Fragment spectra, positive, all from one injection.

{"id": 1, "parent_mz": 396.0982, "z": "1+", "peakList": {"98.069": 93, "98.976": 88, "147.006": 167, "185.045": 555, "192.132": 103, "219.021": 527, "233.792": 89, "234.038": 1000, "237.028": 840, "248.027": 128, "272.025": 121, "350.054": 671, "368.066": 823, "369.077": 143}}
Precursor loses C2H4 to 368.066. It comes off at 60 s.

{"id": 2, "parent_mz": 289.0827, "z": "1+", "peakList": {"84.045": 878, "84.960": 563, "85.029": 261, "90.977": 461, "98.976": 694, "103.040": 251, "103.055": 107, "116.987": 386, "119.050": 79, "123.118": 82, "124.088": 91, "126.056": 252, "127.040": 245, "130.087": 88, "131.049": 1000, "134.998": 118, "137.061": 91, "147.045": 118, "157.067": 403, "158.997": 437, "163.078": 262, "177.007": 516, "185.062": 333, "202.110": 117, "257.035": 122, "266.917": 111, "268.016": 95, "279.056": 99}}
Small ions: 103.055 C8H7+, 103.040 C4H7O3+, 84.045 C4H6NO+. Possible markers: 84.045 (glutamate or glutamine fragment). It comes off at 135 s.

{"id": 3, "parent_mz": 521.1632, "z": "1+", "peakList": {"85.029": [29, "C4H5O2+"], "87.044": [51, "C4H7O2+"], "89.060": [498, "C4H9O2+"], "90.064": 28, "133.086": [348, "C6H13O3+"], "134.091": 39, "155.119": 29, "161.025": 13, "177.056": 13, "177.112": [83, "C8H17O4+"], "205.048": [106, "C9H10NaO4+"], "229.205": 15, "250.081": [100, "C11H15NaO5+•"], "251.088": [66, "C11H16NaO5+"], "257.095": 26, "271.063": 13, "281.080": 50, "293.062": [111, "C12H14NaO7+"], "295.073": 28, "295.100": [29, "C9H20NaO9+"], "313.048": 23, "313.081": 375, "314.085": 85, "341.077": 224, "342.086": 48, "447.351": 15, "503.314": 43, "521.163": [1000, "C23H30NaO12+ (precursor)"]}}
Tentative composition C23H30NaO12+. Estimated probability 0.81. It comes off at 138 s.

{"id": 4, "parent_mz": 434.1296, "z": "1+", "peakList": {"81.034": [145, "C5H5O+"], "84.045": 98, "85.029": [685, "C4H5O2+"], "87.008": [172, "C3H3O3+"], "97.029": [574, "C5H5O2+"], "99.045": 136, "105.018": [357, "C3H5O4+"], "109.029": [323, "C6H5O2+"], "127.039": [832, "C6H7O3+"], "137.024": [182, "C7H5O3+"], "145.050": [396, "C6H9O4+"], "147.082": 132, "159.029": [210, "C6H7O5+"], "166.051": [162, "C8H8NO3+"], "169.049": [446, "C8H9O4+"], "184.061": [271, "C8H10NO4+"], "187.073": 194, "196.063": 97, "227.053": 164, "231.054": [137, "C12H9NO4+•"], "271.042": 334, "291.065": 172, "348.123": 564, "349.126": 411, "373.133": 103, "391.137": 1000, "392.141": 151, "419.197": 365}}
Ion formula C17H24NO12+; adduct and structure open. Estimated probability 0.99. It comes off at 151 s.

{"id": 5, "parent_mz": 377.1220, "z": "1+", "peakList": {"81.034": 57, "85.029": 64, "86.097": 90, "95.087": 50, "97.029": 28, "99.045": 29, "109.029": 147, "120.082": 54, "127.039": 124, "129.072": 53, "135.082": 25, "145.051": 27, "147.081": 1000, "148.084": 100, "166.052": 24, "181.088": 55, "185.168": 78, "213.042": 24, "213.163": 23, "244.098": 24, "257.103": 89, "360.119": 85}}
Small ions: 127.039 C6H7O3+, 109.029 C6H5O2+, 86.097 C5H12N+. It comes off at 153 s.

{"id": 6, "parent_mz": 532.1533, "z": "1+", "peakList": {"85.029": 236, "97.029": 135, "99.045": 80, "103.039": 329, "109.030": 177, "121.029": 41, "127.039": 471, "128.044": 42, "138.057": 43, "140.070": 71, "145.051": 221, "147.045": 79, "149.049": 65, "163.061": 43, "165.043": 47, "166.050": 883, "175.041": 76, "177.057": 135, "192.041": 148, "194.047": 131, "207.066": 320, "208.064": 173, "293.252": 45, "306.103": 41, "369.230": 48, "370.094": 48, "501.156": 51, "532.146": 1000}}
Small ions: 127.039 C6H7O3+, 103.039 C4H7O3+, 99.045 C5H7O2+, 97.029 C5H5O2+. It comes off at 164 s.

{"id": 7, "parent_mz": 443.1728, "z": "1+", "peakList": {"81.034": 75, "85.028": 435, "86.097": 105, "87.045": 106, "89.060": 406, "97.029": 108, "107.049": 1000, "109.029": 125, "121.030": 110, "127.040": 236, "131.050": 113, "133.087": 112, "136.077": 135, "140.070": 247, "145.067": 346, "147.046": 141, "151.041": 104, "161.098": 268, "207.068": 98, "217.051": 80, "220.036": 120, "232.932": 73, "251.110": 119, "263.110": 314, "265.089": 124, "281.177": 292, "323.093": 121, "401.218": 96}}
Precursor loses C6H12O6 to 263.110. Small ions: 136.077 C8H10NO+, 109.029 C6H5O2+, 97.029 C5H5O2+, 89.060 C4H9O2+, 87.045 C4H7O2+, 86.097 C5H12N+, 85.028 C4H5O2+, 81.034 C5H5O+. Possible markers: 89.060 (polyethylene glycol unit). It comes off at 168 s.

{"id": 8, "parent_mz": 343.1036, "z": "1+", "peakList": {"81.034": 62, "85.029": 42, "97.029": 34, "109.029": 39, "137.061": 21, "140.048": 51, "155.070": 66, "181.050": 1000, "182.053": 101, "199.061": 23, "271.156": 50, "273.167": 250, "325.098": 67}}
Precursor loses C6H10O5 to 181.050. Small ions: 155.070 C8H11O3+, 81.034 C5H5O+. It comes off at 174 s.

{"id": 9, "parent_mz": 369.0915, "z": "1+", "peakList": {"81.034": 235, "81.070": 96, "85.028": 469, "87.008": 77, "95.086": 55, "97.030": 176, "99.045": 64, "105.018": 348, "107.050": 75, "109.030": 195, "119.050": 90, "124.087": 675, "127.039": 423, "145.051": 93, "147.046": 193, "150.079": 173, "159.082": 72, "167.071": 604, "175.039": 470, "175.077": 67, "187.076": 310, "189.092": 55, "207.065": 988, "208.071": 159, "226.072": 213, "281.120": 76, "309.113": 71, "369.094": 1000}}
Small ions: 127.039 C6H7O3+, 124.087 C6H10N3+, 107.050 C7H7O+, 105.018 C3H5O4+, 99.045 C5H7O2+, 95.086 C7H11+, 87.008 C3H3O3+, 85.028 C4H5O2+, 81.070 C6H9+, 81.034 C5H5O+. It comes off at 181 s.

{"id": 10, "parent_mz": 693.2771, "z": "1+", "peakList": {"85.029": [73, "C4H5O2+"], "103.040": [120, "C4H7O3+"], "127.041": 104, "137.965": 58, "140.070": 135, "141.967": 65, "177.057": 394, "185.042": [841, "C6H10NaO5+"], "191.072": 101, "268.131": 74, "361.081": 645, "517.240": [1000, "C26H38NaO9+"], "518.254": [376, "C28H38O9+•"], "633.359": 364, "635.330": 109, "693.272": [943, "C32H46NaO15+ (precursor)"]}}
Tentative composition C32H46NaO15+. Estimated probability 0.72. It comes off at 184 s.

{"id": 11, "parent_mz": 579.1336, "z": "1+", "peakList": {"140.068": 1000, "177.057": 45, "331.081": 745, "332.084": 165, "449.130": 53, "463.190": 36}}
Tentative composition C26H27O15+. Some main peaks are unassigned, so the spectrum may be mixed. It comes off at 185 s.

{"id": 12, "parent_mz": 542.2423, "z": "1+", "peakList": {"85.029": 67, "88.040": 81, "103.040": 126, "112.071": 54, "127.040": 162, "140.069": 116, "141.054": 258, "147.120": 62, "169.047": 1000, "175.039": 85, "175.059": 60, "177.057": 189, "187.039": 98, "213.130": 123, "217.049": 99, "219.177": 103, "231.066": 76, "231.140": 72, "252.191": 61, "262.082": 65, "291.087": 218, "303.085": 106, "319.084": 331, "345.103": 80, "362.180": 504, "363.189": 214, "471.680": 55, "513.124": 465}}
Precursor loses C6H12O6 to 362.180. Small ions: 127.040 C6H7O3+, 103.040 C4H7O3+, 88.040 C3H6NO2+, 85.029 C4H5O2+. It comes off at 186 s.

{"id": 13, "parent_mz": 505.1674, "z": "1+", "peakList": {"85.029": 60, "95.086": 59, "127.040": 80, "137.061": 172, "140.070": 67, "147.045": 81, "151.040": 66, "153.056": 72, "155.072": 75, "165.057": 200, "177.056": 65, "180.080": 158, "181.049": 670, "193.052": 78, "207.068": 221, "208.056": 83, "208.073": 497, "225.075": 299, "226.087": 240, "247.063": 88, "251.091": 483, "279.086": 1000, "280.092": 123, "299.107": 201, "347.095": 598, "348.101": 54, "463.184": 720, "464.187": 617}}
Tentative composition C25H29O11+. It comes off at 190 s.

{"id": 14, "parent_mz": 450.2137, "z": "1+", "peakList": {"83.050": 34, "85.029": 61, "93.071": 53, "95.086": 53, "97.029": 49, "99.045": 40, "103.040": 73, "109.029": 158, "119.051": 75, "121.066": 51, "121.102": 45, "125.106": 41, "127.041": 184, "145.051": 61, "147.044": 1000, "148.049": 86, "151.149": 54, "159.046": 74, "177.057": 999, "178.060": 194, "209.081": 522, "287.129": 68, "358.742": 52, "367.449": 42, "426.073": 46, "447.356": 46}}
Small ions: 103.040 C4H7O3+, 93.071 C7H9+, 85.029 C4H5O2+. It comes off at 194 s.

{"id": 15, "parent_mz": 419.0981, "z": "1+", "peakList": {"81.071": [250, "C6H9+"], "85.029": [64, "C4H5O2+"], "90.977": 98, "93.071": [68, "C7H9+"], "95.086": [58, "C7H11+"], "105.019": [64, "C3H5O4+"], "105.071": [204, "C8H9+"], "109.029": [76, "C6H5O2+"], "121.066": 252, "137.134": 90, "147.044": [360, "C9H7O2+"], "167.073": 291, "177.057": 266, "181.051": [62, "C9H9O4+"], "217.088": 90, "220.938": 74, "223.172": 68, "256.076": 96, "284.067": [500, "C16H12O5+•"], "299.054": [677, "C16H11O6+"], "300.062": [88, "C16H12O6+•"], "312.067": 272, "315.089": 91, "329.067": [336, "C17H13O7+ loss of C3H6O3"], "330.077": 257, "330.116": 219, "331.081": [476, "C17H15O7+ loss of C3H4O3"], "419.097": [1000, "C20H19O10+ (precursor)"]}}
Ion formula C20H19O10+; adduct and structure open. This scan alone may not settle the call. Estimated probability 0.93. It comes off at 205 s.

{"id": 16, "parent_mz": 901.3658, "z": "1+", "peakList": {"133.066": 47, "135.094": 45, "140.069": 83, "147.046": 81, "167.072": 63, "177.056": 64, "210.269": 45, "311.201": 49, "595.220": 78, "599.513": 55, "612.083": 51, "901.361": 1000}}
Tentative composition C48H54N4NaO12+. Another ion of the same compound would help confirm this. It comes off at 229 s.

{"id": 17, "parent_mz": 315.1220, "z": "1+", "peakList": {"81.071": 28, "84.961": 27, "109.102": 21, "123.118": 21, "133.066": 24, "150.056": 23, "161.060": [331, "C10H9O2+"], "180.188": 21, "187.114": 102, "193.246": 21, "195.083": 94, "222.070": 29, "223.076": [177, "C15H11O2+ loss of C3H8O3"], "224.083": 40, "228.056": 24, "232.932": 97, "250.907": 22, "250.941": 47, "251.070": [152, "C16H11O3+ loss of C2H8O2"], "255.101": [199, "C16H15O3+ loss of C2H4O2"], "256.110": 26, "269.083": 34, "283.096": [1000, "C17H15O4+ loss of CH4O"], "284.100": 265, "285.109": 27, "297.082": 111, "300.101": 35, "315.122": [278, "C18H19O5+ (precursor)"]}}
Tentative composition C18H19O5+. This spectrum alone may not be enough to confirm it. Estimated probability 0.55. It comes off at 260 s.
Structure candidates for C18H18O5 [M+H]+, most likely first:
- Diethylene glycol dibenzoate, O=C(OCCOCCOC(=O)c1ccccc1)c1ccccc1 39%
- something else 61%

{"id": 18, "parent_mz": 655.1803, "z": "1+", "peakList": {"91.055": [52, "C7H7+"], "107.050": 21, "119.049": [100, "C8H7O+"], "133.065": [220, "C9H9O+"], "137.060": [329, "C8H9O2+"], "138.065": 27, "147.044": [946, "C9H7O2+"], "148.047": 99, "175.040": 30, "177.057": 52, "187.077": 23, "295.100": 30, "307.099": 28, "315.054": 62, "316.059": 27, "322.050": 21, "331.081": [1000, "C17H15O7+"], "332.084": 209, "355.082": [450, "C19H15O7+"], "356.084": 107, "367.088": [55, "C13H19O12+"], "491.134": [365, "C27H23O9+"], "492.139": 117, "509.145": [115, "C27H25O10+"]}}
C36H31O12+; most likely C36H30O12 as [M+H]+. No structure assigned. Estimated probability 0.71. It comes off at 264 s.

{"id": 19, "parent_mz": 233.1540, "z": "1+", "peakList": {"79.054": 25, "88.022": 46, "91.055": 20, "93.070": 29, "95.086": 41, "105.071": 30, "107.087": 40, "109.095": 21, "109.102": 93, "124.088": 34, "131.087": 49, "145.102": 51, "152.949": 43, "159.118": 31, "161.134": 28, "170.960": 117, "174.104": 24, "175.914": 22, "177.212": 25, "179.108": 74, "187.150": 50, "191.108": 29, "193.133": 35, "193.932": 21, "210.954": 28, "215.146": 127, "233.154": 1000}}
Ion formula C15H21O2+; adduct and structure open. It comes off at 271 s.

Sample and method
Source: Zea mays
MS platform: Q-Exactive
Preparation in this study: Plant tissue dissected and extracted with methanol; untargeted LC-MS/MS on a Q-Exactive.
Extract: methanol
Treatment: untreated control
Material: corn plant tissue
Study: Corn-Bacillus Interaction V
Keywords: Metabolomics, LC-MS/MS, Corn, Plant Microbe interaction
